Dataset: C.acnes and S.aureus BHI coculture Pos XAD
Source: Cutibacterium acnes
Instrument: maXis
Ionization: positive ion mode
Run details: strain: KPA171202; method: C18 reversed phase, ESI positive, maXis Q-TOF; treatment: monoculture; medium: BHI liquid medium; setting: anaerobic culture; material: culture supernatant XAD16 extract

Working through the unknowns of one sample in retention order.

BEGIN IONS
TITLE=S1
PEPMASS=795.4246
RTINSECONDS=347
230.1138 100 C9H16N3O4+
467.2493 45
354.1654 37
439.2548 27
203.1024 18 C8H15N2O4+
566.3186 14
411.1866 13
468.2523 10
225.1229 10 C11H17N2O3+
231.1163 10
329.1812 8
197.1283 7 C10H17N2O2+
440.2553 7
459.1847 7
340.1505 6
355.1694 6
213.0880 6
383.1928 4
567.3202 4
326.1692 3
243.1343 3
END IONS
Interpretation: Likely formula C36H58N8O12 ([M+H]+, ion C36H59N8O12+).
Ranked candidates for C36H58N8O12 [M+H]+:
  CCC(C)C(NC(=O)C(CCC(=O)O)NC(=O)C(CC(C)C)NC(=O)C1CCC(=O)N1)C(=O)NC(C(=O)N1CCCC1C(=O)NC(CC(N)=O)C(=O)O)C(C)C (in silico) 0.08
  CCC(C)C(NC(=O)C1CCC(=O)N1)C(=O)NC(CCC(=O)O)C(=O)NC(C(=O)NC(C(=O)N1CCCC1C(=O)NC(CC(N)=O)C(=O)O)C(C)C)C(C)CC (in silico) 0.03
  not listed 0.89

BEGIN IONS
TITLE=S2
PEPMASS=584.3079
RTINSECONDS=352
229.1544 100 C11H21N2O3+
120.0814 21 C8H10N+
263.1378 19
360.1918 18 C19H26N3O4+
183.1502 14 C10H19N2O+
230.1553 12
181.0988 11
376.2234 8 C20H30N3O4+
581.2775 8
209.0927 8 C10H13N2O3+
197.1665 7
217.1336 6 C13H17N2O+
245.1277 6
468.1903 5 C23H26N5O6+
215.1391 4 C10H19N2O3+
361.1918 4 C23H25N2O2+
183.0767 3
248.1045 3
165.0653 3
END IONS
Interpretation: Tentative composition C30H42N5O7+.

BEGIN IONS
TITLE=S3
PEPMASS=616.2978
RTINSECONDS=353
229.1547 100 C11H21N2O3+
120.0828 20
230.1591 11
183.1481 6
462.2681 4
END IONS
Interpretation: Likely formula C30H41N5O9 ([M+H]+, ion C30H42N5O9+).
Ranked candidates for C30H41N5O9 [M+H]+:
  CCC(C)C(NC(=O)C1CCCN1C(=O)C(Cc1ccccc1)NC(=O)C(CCC(=O)O)NC(=O)C1CCC(=O)N1)C(=O)O (in silico) 0.07
  CC(C)CC(NC(=O)C1CCCN1C(=O)C(Cc1ccccc1)NC(=O)C(CCC(=O)O)NC(=O)C1CCC(=O)N1)C(=O)O (in silico) 0.04
  not listed 0.89

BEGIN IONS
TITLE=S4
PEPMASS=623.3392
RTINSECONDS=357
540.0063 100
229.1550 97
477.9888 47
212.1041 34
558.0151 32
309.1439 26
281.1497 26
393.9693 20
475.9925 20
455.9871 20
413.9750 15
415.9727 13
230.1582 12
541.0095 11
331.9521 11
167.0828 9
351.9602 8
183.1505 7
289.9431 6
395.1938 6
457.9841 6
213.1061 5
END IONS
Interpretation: Tentative composition C29H47N6O9+. This ion alone may not settle the call.

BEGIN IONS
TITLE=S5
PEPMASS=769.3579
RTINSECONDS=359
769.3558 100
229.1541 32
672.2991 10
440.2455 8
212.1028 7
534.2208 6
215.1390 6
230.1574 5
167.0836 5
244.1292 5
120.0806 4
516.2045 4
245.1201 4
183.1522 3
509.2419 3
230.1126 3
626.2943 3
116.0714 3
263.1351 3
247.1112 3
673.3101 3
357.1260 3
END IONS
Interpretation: By mass alone: 120.0806 C8H10N+, 116.0714 C5H10NO2+. No confident formula. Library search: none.

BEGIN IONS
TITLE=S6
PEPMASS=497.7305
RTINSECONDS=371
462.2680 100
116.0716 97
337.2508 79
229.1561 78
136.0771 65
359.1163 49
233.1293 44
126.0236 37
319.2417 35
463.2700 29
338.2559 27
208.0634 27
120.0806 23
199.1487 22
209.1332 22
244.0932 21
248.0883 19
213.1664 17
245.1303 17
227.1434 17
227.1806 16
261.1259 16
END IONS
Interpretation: By mass alone: 120.0806 C8H10N+, 116.0716 C5H10NO2+. Often a marker: 120.0806 (phenylalanine immonium); isomers are possible. No confident formula. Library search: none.

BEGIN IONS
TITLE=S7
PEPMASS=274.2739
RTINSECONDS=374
274.2730 100 precursor
256.2635 25 C16H34NO+ loss of H2O
184.0775 10
230.2510 6
102.0916 5 C5H12NO+
106.0871 4 C4H12NO2+
156.0821 4
144.0826 2
164.0034 2
230.1105 2
130.0691 2
199.0890 2
198.0539 2
189.1065 1
202.0867 1
169.0816 1
159.1217 1
231.2450 1
122.0392 1
123.0834 1
183.1278 1
186.1310 1
END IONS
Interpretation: Composition C16H36NO2+; not identified further. This scan alone may not settle the call.
Ranked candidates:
  Palmitic acid, CCCCCCCCCCCCCCCC(=O)O as [M+NH4]+ 0.23
  Lauryldiethanolamine, CCCCCCCCCCCCN(CCO)CCO as [M+H]+ 0.08
  not listed 0.69

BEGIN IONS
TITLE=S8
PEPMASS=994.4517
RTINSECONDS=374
376.1855 100
261.1224 70
619.2722 53
233.1279 32 C13H17N2O2+
359.1185 25
506.1893 24
377.1904 21
591.2742 21
620.2753 19
994.4540 17 precursor
489.2724 16
879.3923 16
462.2678 14
574.2480 11
279.1366 11 C15H15N6+
592.2869 8
244.0934 8
602.2571 8
601.2614 7
522.2545 7
507.1852 6
262.1252 6
END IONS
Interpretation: Tentative composition C47H64N9O15+.

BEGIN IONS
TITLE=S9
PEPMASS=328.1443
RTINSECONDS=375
313.1201 100 C20H15N3O+•
328.1440 39 precursor
314.1245 26
143.0643 14
183.0947 14
283.1184 10
184.0757 10 C12H10NO+
211.0903 9
311.1184 8 C21H15N2O+ loss of NH3
285.1347 7
286.1421 5
137.0720 4 C7H9N2O+
259.1212 4
158.0973 4
284.1266 4
144.0843 3
183.0662 3
312.1093 3
END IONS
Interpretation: Tentative composition C21H18N3O+. This scan alone may not settle the call.

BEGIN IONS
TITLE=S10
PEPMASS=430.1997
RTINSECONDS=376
229.1550 100 C11H21N2O3+
174.0586 99 C7H12NO2S+
183.1504 23 C10H19N2O+
230.1603 12
202.0516 11
170.0627 11 C8H12NOS+
382.1973 9 C18H28N3O6+ loss of CH4S
126.0560 7 C6H8NO2+
223.1076 7 C11H15N2O3+
335.1627 6
241.1307 6
175.0607 5
235.1070 5 C12H15N2O3+
132.1043 5
136.0802 4 C5H14NOS+
181.1003 4 C6H17N2O2S+
200.0846 4 C8H14N3OS+
224.1083 4 C15H14NO+
346.0785 4
227.1024 4
268.1351 4
137.0729 3
END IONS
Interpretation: Likely formula C19H31N3O6S ([M+H]+, ion C19H32N3O6S+). Class: Carboxylic acids and derivatives.

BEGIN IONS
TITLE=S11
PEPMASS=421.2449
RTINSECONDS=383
207.1123 100 C11H15N2O2+
151.1241 63 C9H15N2+
307.1609 44
215.1426 39 C15H19O+
179.1208 18
152.1301 15
176.0691 15
170.0579 11 C8H10O4+•
321.1441 11 C16H21N2O5+
152.1044 10
167.1244 10
215.1078 8 C14H15O2+
132.0830 7
263.1394 7 C14H19N2O3+
187.1059 7
195.1184 7 C15H15+
217.1261 7
169.0128 7 C7H5O5+
308.1647 7
116.0760 7
101.0741 6
204.1404 6
END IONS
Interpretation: Likely formula C21H32N4O5 ([M+H]+, ion C21H33N4O5+). Class: Carboxylic acids and derivatives. This scan alone may not settle the call.

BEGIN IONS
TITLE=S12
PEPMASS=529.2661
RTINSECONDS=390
255.1125 100 C15H15N2O2+
227.1184 87 C14H15N2O+
283.1078 23 C16H15N2O3+
256.1142 18
228.1221 17
229.1552 13 C11H21N2O3+
130.0658 6 C9H8N+
284.1122 4
462.2634 3
END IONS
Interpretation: Tentative composition C27H37N4O7+. This ion alone may not settle the call.

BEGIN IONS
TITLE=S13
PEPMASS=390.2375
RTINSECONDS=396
188.1435 100 C13H18N+
132.0821 42
277.1534 36
231.1487 19 C14H19N2O+
245.1650 17 C15H21N2O+
120.0826 16
189.1470 14
174.1287 7 C12H16N+
278.1566 6
217.1705 5 C14H21N2+
133.0855 5
130.0672 5
273.1605 5 C16H21N2O2+
105.0729 4
390.2383 4 precursor
118.0858 3
131.0757 3
171.1180 3
END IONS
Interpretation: Tentative composition C21H32N3O4+.

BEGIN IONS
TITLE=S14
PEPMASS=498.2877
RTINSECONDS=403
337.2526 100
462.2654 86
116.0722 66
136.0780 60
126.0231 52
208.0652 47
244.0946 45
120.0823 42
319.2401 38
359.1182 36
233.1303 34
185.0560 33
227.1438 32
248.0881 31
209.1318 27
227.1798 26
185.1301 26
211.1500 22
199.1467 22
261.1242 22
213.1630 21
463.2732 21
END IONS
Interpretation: Composition C26H44NO6S+; not identified further.

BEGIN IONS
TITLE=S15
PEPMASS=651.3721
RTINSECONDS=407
244.1296 100 C10H18N3O4+
309.1807 26 C16H25N2O4+
147.0757 18
245.1307 13
227.1019 10
229.1569 8
554.2532 5
242.1147 4 C10H16N3O4+
263.1398 4 C14H19N2O3+
130.0497 4 C5H8NO3+
310.1747 4
215.1339 4
440.2489 4
166.0852 4
183.1087 4
133.0886 3
464.2671 3
226.1178 3
270.2484 3
211.1367 3
217.0843 3
648.3254 3
END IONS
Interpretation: Likely formula C31H50N6O9 ([M+H]+, ion C31H51N6O9+).

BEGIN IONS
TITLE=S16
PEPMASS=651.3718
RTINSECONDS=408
244.1294 100 C10H18N3O4+
309.1837 20
147.0777 15 C5H11N2O3+
245.1311 10
227.1044 9
554.2517 4
155.0807 4
211.1419 4
310.1817 4
130.0494 3
270.2400 3
229.1531 3
END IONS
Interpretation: Likely formula C31H50N6O9 ([M+H]+, ion C31H51N6O9+).

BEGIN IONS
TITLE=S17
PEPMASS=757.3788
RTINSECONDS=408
344.1803 100
227.1018 65
267.1335 49 C13H19N2O4+
199.1092 24 C9H15N2O3+
345.1847 20
247.1293 16
229.1173 14
244.1307 12 C10H18N3O4+
229.1572 9
326.1697 9
268.1356 8
462.2625 7
414.1982 6
228.1057 6
245.1148 6
284.1318 5
217.1332 5 C13H17N2O+
215.1345 5
588.3099 5 C34H42N3O6+
230.1155 5
463.2668 4
298.1736 4 C9H24N5O6+
END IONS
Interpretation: Tentative composition C37H53N6O11+.

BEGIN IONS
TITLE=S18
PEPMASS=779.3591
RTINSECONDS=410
779.3591 100 precursor
680.2887 37 C32H43N5NaO10+ loss of C5H9NO
681.2947 13
244.1269 6
462.2666 5
229.1529 5 C9H22N2NaO3+
610.2837 5 C29H41N5NaO8+
560.2645 4
682.2938 3
551.2468 3
344.1735 3
212.1027 3 C9H14N3O3+
511.2181 3
649.3280 2
662.2849 2
436.1786 2
634.2838 2 C31H41N5NaO8+
680.2129 2
408.1875 2
187.1072 2 C8H15N2O3+
534.2241 2
583.3154 2
END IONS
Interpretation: Tentative composition C37H52N6NaO11+. This ion alone may not settle the call.

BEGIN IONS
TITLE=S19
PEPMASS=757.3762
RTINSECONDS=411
344.1808 100
267.1335 55 C13H19N2O4+
227.1028 50 C10H15N2O4+
199.1076 22 C9H15N2O3+
345.1845 18
229.1195 9
247.1291 8
414.2018 7 C22H28N3O5+
268.1358 7
326.1700 6
462.2648 5
244.1286 4 C10H18N3O4+
245.1156 4
415.2054 4
228.1057 4
229.1553 3
END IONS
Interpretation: Tentative composition C37H53N6O11+.

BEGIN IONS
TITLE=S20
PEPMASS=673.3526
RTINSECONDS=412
673.3536 100 precursor
545.2941 24
628.3326 11 C30H47N5NaO8+ loss of CH3NO
656.3265 7 C31H47N5NaO9+ loss of NH3
546.2952 7
462.2302 7 C28H32NO5+
402.2359 5
629.3383 4
266.1092 3
334.1734 3
448.2425 3
657.3313 2
245.1124 2
463.2347 2
244.1281 2 C8H19N3NaO4+
430.2275 2 C16H33N5NaO7+
527.2824 2
417.2096 1
169.0590 1 C5H10N2NaO3+
547.2952 1
445.2022 1
267.1349 1
END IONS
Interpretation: Likely formula C31H50N6O9 ([M+Na]+, ion C31H50N6NaO9+).

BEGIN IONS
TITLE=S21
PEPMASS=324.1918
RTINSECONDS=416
179.1184 100 C10H15N2O+
207.1137 34 C11H15N2O2+
324.1922 33 precursor
150.0811 13
180.1227 12
137.0732 11
178.0754 10
151.1243 9
151.0885 9
164.0972 7
152.1006 7
278.1793 6
208.1134 6 C15H14N+
227.1043 5 C10H15N2O4+ loss of C6H11N
169.1337 5 C9H17N2O+
152.1262 5
120.0820 5 C8H10N+
147.0724 4
192.0968 4
109.0783 4
244.1302 4
116.0673 4
END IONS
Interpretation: Likely formula C16H25N3O4 ([M+H]+, ion C16H26N3O4+). Class: Carboxylic acids and derivatives. This scan alone may not settle the call.

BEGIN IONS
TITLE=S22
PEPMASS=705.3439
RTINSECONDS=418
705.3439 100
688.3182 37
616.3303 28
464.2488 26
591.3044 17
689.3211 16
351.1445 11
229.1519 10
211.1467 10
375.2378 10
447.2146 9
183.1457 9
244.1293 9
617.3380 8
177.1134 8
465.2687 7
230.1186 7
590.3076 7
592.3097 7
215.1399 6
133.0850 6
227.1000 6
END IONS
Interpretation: Losses from the precursor: NH3 to 688.3182. Ranked ion formulas (unconfirmed): C36H50N4NaO9+ (95% of fragment height). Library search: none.
